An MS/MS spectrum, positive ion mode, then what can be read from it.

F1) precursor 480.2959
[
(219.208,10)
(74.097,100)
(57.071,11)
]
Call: Tentative composition C26H42NO7+. Another ion of the same compound would help confirm this. It comes off at 445 s.
Peak formulas, by exact mass: m/z 74.097 C4H12N+; m/z 57.071 C4H9+

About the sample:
Source given for the study: environmental samples
Instrument: Q Exactive
Method: LC-MS/MS positive mode, Q Exactive
Material: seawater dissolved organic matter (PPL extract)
Setting: shipboard incubation experiment
Study: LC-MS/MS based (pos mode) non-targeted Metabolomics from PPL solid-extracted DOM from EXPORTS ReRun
Tags: dom, EXPORTS, Marine Metabolomics
